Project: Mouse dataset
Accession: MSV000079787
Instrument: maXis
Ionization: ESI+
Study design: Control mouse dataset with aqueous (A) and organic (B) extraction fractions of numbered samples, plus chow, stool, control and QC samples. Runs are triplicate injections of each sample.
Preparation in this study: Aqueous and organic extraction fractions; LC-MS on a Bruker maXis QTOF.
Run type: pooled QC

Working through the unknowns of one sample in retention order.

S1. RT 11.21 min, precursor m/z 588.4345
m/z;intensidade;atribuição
588.434;311;C30H64NNaO6P+ (precursor)
586.417;103;
585.406;62;
558.034;43;
530.365;315;
529.359;999;C27H55NaO6P+ (C3H9N lost)
527.340;72;
431.372;55;
331.215;115;
329.233;51;
318.706;45;
313.202;246;
307.257;49;
295.190;234;
184.071;44;
146.980;155;C2H5NaO4P+
104.107;270;C5H14NO+
95.087;65;
ID: Likely the lipid LPC O-22:0 (C30H64NO6P, [M+Na]+). (p = 0.71)

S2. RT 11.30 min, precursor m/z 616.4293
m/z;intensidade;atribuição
616.430;283;C31H64NNaO7P+ (precursor)
614.448;281;
559.362;63;
558.363;312;
557.356;999;C28H55NaO7P+ (C3H9N lost)
556.380;161;
555.374;636;C29H57NaO6P+ (C2H7NO lost)
411.380;128;C26H51O3+
397.382;117;C29H49+
338.211;62;
337.204;347;
334.244;70;
333.245;76;
319.194;367;
204.086;70;
146.980;407;C2H5NaO4P+
105.108;80;
104.106;350;C5H14NO+
ID: Tentatively the lipid PC O-23:0 (C31H64NO7P, [M+Na]+). (p = 0.59)

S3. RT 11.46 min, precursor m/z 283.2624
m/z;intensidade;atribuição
247.241;454;C18H31+ (2 H2O lost)
191.181;466;
177.162;326;
167.141;337;C11H19O+
163.147;702;
149.132;440;C11H17+
139.112;452;C9H15O+
135.118;790;
125.096;280;C8H13O+
121.101;999;C9H13+
111.081;335;C7H11O+
109.100;588;C8H13+
107.085;723;C8H11+
105.070;198;C8H9+
97.101;410;C7H13+
97.066;532;
95.087;909;
93.069;661;C7H9+
ID: Ion C18H35O2+, likely [M+H]+ of C18H34O2; structure open. (p = 0.85)

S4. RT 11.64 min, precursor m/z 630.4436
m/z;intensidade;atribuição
630.445;465;C32H66NNaO7P+ (precursor)
572.376;312;
571.371;999;C29H57NaO7P+ (C3H9N lost)
545.349;188;
541.281;234;
523.281;262;
426.396;237;
425.395;256;C27H53O3+
349.209;239;C15H35NaO5P+
339.223;377;
322.212;234;
321.212;251;
319.197;203;
213.967;207;
207.989;446;
177.948;362;
146.980;543;C2H5NaO4P+
136.923;291;
ID: Tentatively the lipid LPC 24:0 (C32H66NO7P, [M+Na]+). This scan alone may not settle the call. (p = 0.70)

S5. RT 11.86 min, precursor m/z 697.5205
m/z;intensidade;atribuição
697.523;419;C37H75N2NaO6P+ (precursor)
674.384;136;
659.291;383;
640.458;192;
639.460;381;
638.452;908;C34H66NNaO6P+ (C3H9N lost)
529.912;183;
516.477;207;C34H62NO2+
515.463;326;
514.459;999;
492.496;301;
474.465;176;
427.318;156;
339.220;163;
184.126;160;
184.072;508;
148.991;130;
146.981;290;C2H5NaO4P+
ID: Tentatively the lipid SM 32:1;O2 (C37H75N2O6P, [M+Na]+). This scan alone may not settle the call. (p = 0.68)

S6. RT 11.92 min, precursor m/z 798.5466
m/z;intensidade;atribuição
796.558;95;
738.489;64;C37H73NO11P+ (C3H8O lost)
737.471;64;
633.370;40;
614.481;54;
613.482;67;
611.475;64;
540.527;60;
539.520;194;
538.516;490;C34H68NO3+
520.507;50;C34H66NO2+
341.297;37;
340.285;33;
300.287;45;C18H38NO2+
266.286;32;
185.074;55;
184.073;999;
125.004;43;
ID: Ion C40H81NO12P+, likely [M+H]+ of C40H80NO12P; structure open. Class: Sphingolipids. This scan alone may not settle the call. (p = 0.90)

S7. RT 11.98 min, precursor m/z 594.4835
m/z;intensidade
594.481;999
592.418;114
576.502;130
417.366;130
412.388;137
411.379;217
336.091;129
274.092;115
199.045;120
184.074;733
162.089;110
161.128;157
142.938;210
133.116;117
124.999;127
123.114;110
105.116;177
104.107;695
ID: Ion formula probably C32H69NO6P+.

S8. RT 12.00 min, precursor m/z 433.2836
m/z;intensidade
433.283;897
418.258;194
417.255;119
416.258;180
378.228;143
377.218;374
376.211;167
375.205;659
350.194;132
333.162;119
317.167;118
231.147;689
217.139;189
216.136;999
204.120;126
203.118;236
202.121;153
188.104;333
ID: The ion is C28H37N2O2+.

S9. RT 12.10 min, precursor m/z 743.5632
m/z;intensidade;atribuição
743.562;679;C39H81N2NaO7P+ (precursor)
685.489;367;C35H71N2NaO7P+ (C4H10 lost)
684.490;690;C36H72NNaO7P+ (C3H9N lost)
683.486;176;
682.473;72;
681.483;72;
603.539;125;
561.505;429;
560.498;999;
559.481;103;
558.485;85;
538.521;69;
536.493;71;
337.267;84;
184.072;850;
146.982;544;C2H5NaO4P+
135.114;72;
109.101;77;C8H13+
ID: Likely the lipid SM 34:0;O3 (C39H81N2O7P, [M+Na]+). (p = 0.82)

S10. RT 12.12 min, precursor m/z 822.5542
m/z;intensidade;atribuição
822.552;188;C46H81NO9P+ (precursor)
820.536;151;
765.574;70;
764.471;77;
763.484;190;C43H72O9P+ (C3H9N lost)
762.471;121;
761.472;156;
760.460;67;
640.491;80;
639.495;195;
638.480;146;
637.481;275;
636.471;72;C37H67NO5P+
635.456;60;
283.021;57;
185.073;69;
184.072;999;
146.981;186;
ID: Tentatively the lipid PC 38:6;O (C46H80NO9P, [M+H]+). (p = 0.53)

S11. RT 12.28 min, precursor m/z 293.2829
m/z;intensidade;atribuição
263.237;246;C18H31O+ (C2H6 lost)
245.226;285;C18H29+ (C2H8O lost)
181.159;289;C12H21O+
179.178;263;C13H23+
161.130;391;
151.112;325;C10H15O+
149.134;383;
147.116;670;C11H15+
137.096;381;C9H13O+
135.114;406;
133.101;999;C10H13+
121.099;293;
119.085;248;C9H11+
109.101;682;C8H13+
107.086;319;C8H11+
105.070;383;C8H9+
97.068;246;
95.085;263;C7H11+
ID: Ion formula probably C20H37O+. (p = 0.54)

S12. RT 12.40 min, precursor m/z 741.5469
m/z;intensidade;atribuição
741.549;531;C39H79N2NaO7P+ (precursor)
738.563;145;
684.492;268;C36H72NNaO7P+ (C3H7N lost)
683.479;310;
682.477;680;C36H70NNaO7P+ (C3H9N lost)
601.513;113;
560.492;118;
559.493;359;
558.483;832;
406.363;71;C24H49NNaO2+
361.276;81;
339.282;97;
302.298;91;
266.283;111;C18H36N+
186.076;135;
185.073;167;
184.072;999;
146.980;173;
ID: Ion formula probably C39H79N2NaO7P+. (p = 0.61)

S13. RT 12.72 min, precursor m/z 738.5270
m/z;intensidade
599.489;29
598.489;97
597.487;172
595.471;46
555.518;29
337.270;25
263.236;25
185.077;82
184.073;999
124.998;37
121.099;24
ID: Tentatively the lipid PC 30:0;O2 (C38H76NO10P, [M+H]+). (p = 0.83)

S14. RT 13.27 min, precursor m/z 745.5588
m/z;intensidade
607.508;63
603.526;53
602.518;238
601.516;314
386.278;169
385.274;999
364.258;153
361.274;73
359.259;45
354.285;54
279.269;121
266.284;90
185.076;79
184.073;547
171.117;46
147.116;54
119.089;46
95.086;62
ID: Fragments with one fitting formula: 147.116 C11H15+, 95.086 C7H11+.

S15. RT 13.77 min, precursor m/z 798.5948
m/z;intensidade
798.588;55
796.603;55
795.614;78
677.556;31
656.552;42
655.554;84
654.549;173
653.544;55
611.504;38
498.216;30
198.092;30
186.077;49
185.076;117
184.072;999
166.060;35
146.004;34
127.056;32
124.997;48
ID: Ion formula probably C45H85NO8P+. Class: Glycerophospholipids. (p = 0.90)
